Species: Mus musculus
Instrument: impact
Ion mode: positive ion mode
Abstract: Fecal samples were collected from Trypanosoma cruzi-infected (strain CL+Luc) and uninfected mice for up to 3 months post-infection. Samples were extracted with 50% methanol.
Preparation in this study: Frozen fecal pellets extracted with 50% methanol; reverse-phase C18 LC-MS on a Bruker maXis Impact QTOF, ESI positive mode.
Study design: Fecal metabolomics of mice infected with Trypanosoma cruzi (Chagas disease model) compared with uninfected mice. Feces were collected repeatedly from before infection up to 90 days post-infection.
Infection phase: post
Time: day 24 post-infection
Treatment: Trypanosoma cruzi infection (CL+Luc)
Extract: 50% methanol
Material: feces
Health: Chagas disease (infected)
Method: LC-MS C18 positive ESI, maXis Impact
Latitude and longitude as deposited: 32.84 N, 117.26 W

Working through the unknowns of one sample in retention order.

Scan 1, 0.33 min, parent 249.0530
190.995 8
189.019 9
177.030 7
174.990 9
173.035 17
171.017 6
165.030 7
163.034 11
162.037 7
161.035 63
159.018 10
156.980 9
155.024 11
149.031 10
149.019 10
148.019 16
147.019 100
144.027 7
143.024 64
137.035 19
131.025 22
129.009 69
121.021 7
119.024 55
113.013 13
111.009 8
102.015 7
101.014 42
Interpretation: Reads as calcium adduct ion (CaC11H14N2Cl+). Estimated probability 0.58.

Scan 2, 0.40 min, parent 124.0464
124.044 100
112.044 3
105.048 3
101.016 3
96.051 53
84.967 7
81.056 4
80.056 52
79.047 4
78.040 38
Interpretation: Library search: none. No formula scored well. Neutral losses: CO to 96.051, CO2 to 80.056, CH2O2 to 78.040.

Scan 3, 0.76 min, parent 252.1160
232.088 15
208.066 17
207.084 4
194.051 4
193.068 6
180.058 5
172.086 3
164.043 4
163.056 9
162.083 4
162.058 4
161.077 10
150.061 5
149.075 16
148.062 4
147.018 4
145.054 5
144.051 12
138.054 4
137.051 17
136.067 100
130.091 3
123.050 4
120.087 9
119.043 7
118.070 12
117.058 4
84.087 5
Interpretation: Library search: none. Formula candidates: C14H19ClNO+ (45% of fragment height).

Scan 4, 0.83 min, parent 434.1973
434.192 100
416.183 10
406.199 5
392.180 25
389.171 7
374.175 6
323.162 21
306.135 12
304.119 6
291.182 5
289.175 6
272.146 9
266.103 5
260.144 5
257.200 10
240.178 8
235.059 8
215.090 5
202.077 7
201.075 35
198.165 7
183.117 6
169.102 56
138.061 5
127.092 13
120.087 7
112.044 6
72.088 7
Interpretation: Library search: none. No formula scored well. Neutral losses: C2H4O2 to 374.175, C6H10O5 to 272.146. Fragments with one fitting formula: 169.102 C13H13+.

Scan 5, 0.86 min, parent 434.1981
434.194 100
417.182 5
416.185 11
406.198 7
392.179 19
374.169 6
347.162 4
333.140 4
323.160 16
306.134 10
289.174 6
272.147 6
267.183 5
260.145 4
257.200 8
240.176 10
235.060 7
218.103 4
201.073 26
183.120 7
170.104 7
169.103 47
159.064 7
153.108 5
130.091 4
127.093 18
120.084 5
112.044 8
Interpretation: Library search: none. No formula scored well. Neutral losses: C6H10O5 to 272.147. Fragments with one fitting formula: 170.104 C6H12N5O+.

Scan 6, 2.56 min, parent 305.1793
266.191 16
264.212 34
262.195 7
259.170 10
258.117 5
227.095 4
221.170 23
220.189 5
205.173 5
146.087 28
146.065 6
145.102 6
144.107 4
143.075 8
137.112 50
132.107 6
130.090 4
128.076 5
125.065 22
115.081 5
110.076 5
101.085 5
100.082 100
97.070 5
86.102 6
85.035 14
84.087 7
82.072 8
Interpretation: Tentative composition C14H26NO6+. The selected precursor is its M+1 isotope peak.

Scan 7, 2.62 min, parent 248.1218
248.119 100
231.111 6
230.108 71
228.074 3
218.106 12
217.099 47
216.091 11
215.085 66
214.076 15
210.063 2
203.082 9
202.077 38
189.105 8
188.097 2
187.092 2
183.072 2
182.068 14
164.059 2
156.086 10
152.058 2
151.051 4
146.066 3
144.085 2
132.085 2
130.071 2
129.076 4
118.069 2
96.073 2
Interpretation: Reads as metal adduct ion. Estimated probability 0.51.

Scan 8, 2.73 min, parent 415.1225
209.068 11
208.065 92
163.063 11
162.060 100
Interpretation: Possibly a dimer of the ion at 208.065. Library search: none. Formula candidates: C14H27N2O8S2+ (100% of fragment height).

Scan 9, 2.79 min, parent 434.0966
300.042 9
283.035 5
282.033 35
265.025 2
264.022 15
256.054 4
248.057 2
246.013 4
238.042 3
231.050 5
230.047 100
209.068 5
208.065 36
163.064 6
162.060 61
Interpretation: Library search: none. Formula candidates: C15H21N3O10P+ (100% of fragment height).

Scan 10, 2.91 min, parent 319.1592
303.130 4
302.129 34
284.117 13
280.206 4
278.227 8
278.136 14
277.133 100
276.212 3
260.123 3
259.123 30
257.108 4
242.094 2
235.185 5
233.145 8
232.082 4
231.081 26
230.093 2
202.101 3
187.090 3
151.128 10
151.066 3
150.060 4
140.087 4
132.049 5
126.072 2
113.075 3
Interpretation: Reads as metal adduct ion. Estimated probability 0.55.

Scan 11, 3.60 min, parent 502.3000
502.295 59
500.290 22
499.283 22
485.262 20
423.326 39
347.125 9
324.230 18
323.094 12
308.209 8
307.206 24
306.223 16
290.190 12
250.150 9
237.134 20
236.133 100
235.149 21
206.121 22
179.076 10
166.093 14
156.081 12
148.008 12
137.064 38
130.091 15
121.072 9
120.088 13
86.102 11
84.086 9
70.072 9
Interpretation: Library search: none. Formula candidates: C29H44NO4S+ (80% of fragment height).

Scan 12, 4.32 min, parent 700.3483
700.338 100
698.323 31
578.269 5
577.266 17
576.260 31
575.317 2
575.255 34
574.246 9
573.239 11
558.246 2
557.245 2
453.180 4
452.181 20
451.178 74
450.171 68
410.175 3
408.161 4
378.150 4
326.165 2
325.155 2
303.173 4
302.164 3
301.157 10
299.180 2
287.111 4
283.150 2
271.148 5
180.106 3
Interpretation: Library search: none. Formula candidates: C34H55NO12P+ (92% of fragment height).

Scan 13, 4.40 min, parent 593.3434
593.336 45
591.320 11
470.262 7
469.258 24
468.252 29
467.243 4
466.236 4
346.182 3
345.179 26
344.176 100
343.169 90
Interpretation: Ion C33H45N4O6+, likely [M+H]+ of C33H44N4O6; structure open. Class: Tetrapyrroles and derivatives. Estimated probability 0.88.
Structure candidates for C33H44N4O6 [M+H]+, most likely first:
CCC1=C(C)C(=O)NC1CC1=NC(=Cc2[nH]c(CC3NC(=O)C(CC)C3C)c(C)c2CCC(=O)O)C(CCC(=O)O)=C1C (in silico) (12%)
CCC=C(C)C(Cc1[nH]c(C=C2N=C(CC3NC(=O)C(C)=C3CC)C(C)=C2CCC(=O)O)c(CCC(=O)O)c1C)NC=O (4%)
something else (84%)
Peak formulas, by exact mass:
m/z 593.336 precursor
m/z 469.258 C28H37O6+
m/z 344.176 C22H22N3O+

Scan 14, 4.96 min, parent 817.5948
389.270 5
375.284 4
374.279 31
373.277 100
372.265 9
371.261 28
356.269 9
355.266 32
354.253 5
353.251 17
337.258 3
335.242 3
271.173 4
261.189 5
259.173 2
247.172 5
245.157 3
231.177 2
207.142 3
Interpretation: Tentative composition C48H81O10+. Class: Steroids and steroid derivatives. Estimated probability 0.67.
Structure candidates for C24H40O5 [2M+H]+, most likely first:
Muricholic acid, CC(CCC(=O)O)C1CCC2C3C(O)C(O)C4CC(O)CCC4(C)C3CCC12C (21%)
something else (79%)
Peak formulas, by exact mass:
m/z 389.270 C24H37O4+
m/z 373.277 C24H37O3+
m/z 371.261 C24H35O3+
m/z 355.266 C24H35O2+
m/z 353.251 C24H33O2+
m/z 261.189 C17H25O2+
m/z 247.172 C16H23O2+

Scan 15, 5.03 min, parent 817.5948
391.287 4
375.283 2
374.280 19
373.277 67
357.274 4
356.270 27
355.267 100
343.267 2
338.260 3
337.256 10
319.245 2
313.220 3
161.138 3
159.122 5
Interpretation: Ion formula C48H81O10+; adduct and structure open. This scan alone may not settle the call. Estimated probability 0.93.
Structure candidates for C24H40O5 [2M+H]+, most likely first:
cholic acid, CC(CCC(=O)O)C1CCC2C3C(O)CC4CC(O)CCC4(C)C3CC(O)C12C (30%)
something else (70%)
Peak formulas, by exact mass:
m/z 373.277 C24H37O3+
m/z 355.267 C24H35O2+
m/z 337.256 C24H33O+

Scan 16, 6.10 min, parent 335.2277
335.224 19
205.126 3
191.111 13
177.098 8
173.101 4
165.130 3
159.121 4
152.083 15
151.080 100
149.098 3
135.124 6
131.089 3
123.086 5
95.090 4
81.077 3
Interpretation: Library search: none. Formula candidates: C17H35O4S+ (72% of fragment height).

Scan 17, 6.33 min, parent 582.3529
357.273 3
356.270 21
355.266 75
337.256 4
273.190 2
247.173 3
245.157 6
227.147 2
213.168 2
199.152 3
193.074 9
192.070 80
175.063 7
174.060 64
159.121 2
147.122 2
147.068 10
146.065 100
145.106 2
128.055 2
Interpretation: Tentative composition C30H50N3O6S+. The selected precursor is its M+2 isotope peak. Estimated probability 0.54.

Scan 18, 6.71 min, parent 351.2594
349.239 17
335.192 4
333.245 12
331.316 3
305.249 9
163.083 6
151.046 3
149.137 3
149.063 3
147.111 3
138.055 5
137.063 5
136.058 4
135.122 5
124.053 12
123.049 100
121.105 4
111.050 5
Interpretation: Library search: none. Formula candidates: C18H39O4S+ (42% of fragment height).

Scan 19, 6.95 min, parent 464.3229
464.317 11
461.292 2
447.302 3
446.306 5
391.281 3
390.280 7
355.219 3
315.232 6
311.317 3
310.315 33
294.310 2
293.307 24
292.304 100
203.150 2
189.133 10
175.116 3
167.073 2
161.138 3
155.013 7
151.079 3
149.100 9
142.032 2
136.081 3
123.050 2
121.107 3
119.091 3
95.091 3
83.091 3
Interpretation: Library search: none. Formula candidates: C27H46NO3S+ (73% of fragment height).
